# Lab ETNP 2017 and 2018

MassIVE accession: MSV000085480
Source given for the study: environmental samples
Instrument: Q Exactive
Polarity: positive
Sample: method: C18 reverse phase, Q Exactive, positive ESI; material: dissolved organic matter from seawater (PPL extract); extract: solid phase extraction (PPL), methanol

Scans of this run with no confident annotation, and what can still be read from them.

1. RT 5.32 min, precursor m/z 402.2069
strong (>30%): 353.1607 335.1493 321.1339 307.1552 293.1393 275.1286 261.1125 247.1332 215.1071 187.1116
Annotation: No annotation.

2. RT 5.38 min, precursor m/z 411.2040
strong (>30%): 361.1649 [C20H25O6+ loss of CH6O2] 333.1700 [C19H25O5+ loss of C2H6O3] 319.1543 [C18H23O5+ loss of C3H8O3] 301.1440 [C18H21O4+ loss of C3H10O4] 273.1486 [C17H21O3+ loss of C4H10O5] 259.1332 [C16H19O3+ loss of C5H12O5] 255.1385 241.1230 227.1070 199.1115 [C14H15O+]
Annotation: C21H31O8+; most likely C21H30O8 as [M+H]+. No structure assigned. (p = 0.89)

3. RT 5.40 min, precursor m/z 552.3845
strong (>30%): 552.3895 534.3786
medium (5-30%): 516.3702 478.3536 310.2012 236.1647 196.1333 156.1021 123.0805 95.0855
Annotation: Low-mass fragments fit 156.1021 C8H14NO2+, 123.0805 C8H11O+, 95.0855 C7H11+.

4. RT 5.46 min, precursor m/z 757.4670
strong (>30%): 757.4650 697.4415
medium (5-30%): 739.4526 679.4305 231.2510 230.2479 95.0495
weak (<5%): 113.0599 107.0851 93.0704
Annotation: Low-mass fragments fit 113.0599 C6H9O2+, 107.0851 C8H11+, 95.0495 C6H7O+, 93.0704 C7H9+.

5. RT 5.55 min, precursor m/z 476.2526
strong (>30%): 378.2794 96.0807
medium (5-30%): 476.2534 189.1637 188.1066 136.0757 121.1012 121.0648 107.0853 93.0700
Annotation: Low-mass fragments fit 136.0757 C8H10NO+, 121.1012 C9H13+, 121.0648 C8H9O+, 107.0853 C8H11+, 96.0807 C6H10N+, 93.0700 C7H9+. Possible markers: 136.0757 (tyrosine immonium).

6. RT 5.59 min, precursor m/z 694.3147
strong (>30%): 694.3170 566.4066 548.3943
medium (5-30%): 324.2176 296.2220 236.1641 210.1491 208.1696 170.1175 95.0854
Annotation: Low-mass fragments fit 95.0854 C7H11+.

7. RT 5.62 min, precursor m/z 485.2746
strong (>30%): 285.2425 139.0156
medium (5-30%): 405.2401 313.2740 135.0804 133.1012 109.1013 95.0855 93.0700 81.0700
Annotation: Low-mass fragments fit 135.0804 C9H11O+, 133.1012 C10H13+, 109.1013 C8H13+, 95.0855 C7H11+, 93.0700 C7H9+, 81.0700 C6H9+.

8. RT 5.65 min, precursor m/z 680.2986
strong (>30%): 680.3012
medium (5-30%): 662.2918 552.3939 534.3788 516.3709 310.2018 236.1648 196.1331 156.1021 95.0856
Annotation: Low-mass fragments fit 156.1021 C8H14NO2+, 95.0856 C7H11+.

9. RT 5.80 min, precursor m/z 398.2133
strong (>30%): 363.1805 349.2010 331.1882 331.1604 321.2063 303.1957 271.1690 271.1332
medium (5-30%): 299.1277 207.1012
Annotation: No confident match or formula.

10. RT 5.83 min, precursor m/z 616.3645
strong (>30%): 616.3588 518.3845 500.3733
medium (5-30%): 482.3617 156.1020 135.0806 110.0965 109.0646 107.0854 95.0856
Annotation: Low-mass fragments fit 156.1020 C8H14NO2+, 135.0806 C9H11O+, 110.0965 C7H12N+, 107.0854 C8H11+, 95.0856 C7H11+.

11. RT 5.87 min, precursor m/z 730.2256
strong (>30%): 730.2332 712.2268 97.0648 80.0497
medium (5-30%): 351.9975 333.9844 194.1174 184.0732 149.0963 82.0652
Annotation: Low-mass fragments fit 149.0963 C10H13O+, 97.0648 C6H9O+, 82.0652 C5H8N+, 80.0497 C5H6N+.

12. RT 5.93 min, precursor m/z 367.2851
strong (>30%): 301.2526 [C21H33O+ loss of CH6O3] 85.1012 [C6H13+]
medium (5-30%): 313.2524 [C22H33O+ loss of 3 H2O] 187.1483 [C14H19+ loss of C8H20O4] 175.1478 [C13H19+ loss of C9H20O4] 145.1011 [C11H13+] 119.0855 [C9H11+] 109.1012 [C8H13+] 107.0855 [C8H11+] 95.0854 [C7H11+]
Annotation: C22H39O4+; most likely C22H38O4 as [M+H]+. No structure assigned. (p = 0.74)

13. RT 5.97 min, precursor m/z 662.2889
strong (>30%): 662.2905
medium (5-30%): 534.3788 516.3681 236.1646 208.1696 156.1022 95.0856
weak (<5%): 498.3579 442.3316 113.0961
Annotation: Low-mass fragments fit 156.1022 C8H14NO2+, 113.0961 C7H13O+, 95.0856 C7H11+.

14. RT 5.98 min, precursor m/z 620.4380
strong (>30%): 277.2164 [C18H29O2+] 133.0859 [C6H13O3+] 89.0597 [C4H9O2+]
medium (5-30%): 603.4079 [C32H59O10+ loss of NH3] 233.1902 [C16H25O+] 177.1123 [C8H17O4+] 165.0913 [C10H13O2+] 147.0804 [C10H11O+] 121.0647 [C8H9O+] 87.0442 [C4H7O2+]
Annotation: [M+NH4]+ of C32H58O10; a weak lead is CCCCCCCCc1ccc(OCCOCCOCCOCCOCCOCCOCCOCCOCCO)cc1 or something close to it. (p = 0.51).
Structure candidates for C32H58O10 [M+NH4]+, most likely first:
- CCCCCCCCc1ccc(OCCOCCOCCOCCOCCOCCOCCOCCOCCO)cc1, p=0.18
- Igepal CA, CC(C)(C)CC(C)(C)c1ccc(OCCOCCOCCOCCOCCOCCOCCOCCOCCO)cc1, p=0.17
- other, p=0.65

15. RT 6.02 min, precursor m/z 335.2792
strong (>30%): 317.2112 303.1956 133.0860 95.0857 [C7H11+] 89.0598
medium (5-30%): 285.1850 275.2006 133.1012 [C10H13+] 121.1012 [C9H13+] 85.1013 [C6H13+]
Annotation: Tentative composition C18H39O5+. (p = 0.53)
